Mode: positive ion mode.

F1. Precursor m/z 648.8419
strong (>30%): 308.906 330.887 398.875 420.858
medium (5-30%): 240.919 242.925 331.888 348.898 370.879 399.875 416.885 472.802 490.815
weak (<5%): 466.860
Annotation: Reads as inorganic or metal-containing ion. RT = 3853 s

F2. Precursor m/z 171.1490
strong (>30%): 89.071 [C3H9N2O+ loss of C6H10] 171.149 [C9H19N2O+ precursor]
medium (5-30%): 72.045 [C3H6NO+ loss of C6H13N] 83.086 [C6H11+ loss of C3H8N2O]
weak (<5%): 55.055 57.071 67.055 71.050 93.070 107.086 [C8H11+ loss of CH8N2O] 109.101 [C8H13+ loss of CH6N2O] 125.096 135.081 153.091
Annotation: Tentatively 3-Cyclohexyl-1,1-dimethylurea, CN(C)C(=O)NC1CCCCC1 (C9H18N2O, [M+H]+). RT = 3855 s.
Candidates for C9H18N2O [M+H]+, with the chance of each: 0.66 3-Cyclohexyl-1,1-dimethylurea, CN(C)C(=O)NC1CCCCC1; 0.34 other

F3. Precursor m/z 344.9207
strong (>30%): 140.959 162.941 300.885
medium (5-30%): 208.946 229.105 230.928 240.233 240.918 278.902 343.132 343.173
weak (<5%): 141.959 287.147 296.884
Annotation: Reads as inorganic or metal-containing ion. RT = 3858 s

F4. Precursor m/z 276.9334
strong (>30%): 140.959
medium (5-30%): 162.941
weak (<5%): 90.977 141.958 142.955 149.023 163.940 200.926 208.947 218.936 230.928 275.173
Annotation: Reads as inorganic or metal-containing ion. RT = 3866 s

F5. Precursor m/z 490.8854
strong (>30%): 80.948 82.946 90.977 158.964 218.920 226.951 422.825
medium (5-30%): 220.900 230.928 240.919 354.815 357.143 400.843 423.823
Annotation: Reads as inorganic or metal-containing ion. RT = 3897 s

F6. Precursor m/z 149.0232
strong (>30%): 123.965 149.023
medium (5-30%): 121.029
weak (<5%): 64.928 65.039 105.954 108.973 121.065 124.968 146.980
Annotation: Composition C8H5O3+; not identified further. RT = 3900 s

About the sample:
Organism or sample type: Thalassiosira weissflogii
Instrument: Q Exactive Plus
Study design: A mannose-rich polymer (slime) from the diatom Thalassiosira weissflogii was partly hydrolyzed with mild acid or hydrogen peroxide and compared with an untreated control. The aim is to characterise the polysaccharide by its sugar fragments using HILIC LC-MS/MS.
Sample: treatment: hydrogen peroxide hydrolysis (3% H2O2, 50 C, 8 h); material: mannose-rich polymer (slime)
Dataset: Cut slime Mannose partlial hydrolysis 1-10dilution LC-MS HILIC Orbitrap pos+neg MSMStop5
Tags: polysaccharide, mild acid hydrolysis, Mannose, H2O2 hydrolysis
Repository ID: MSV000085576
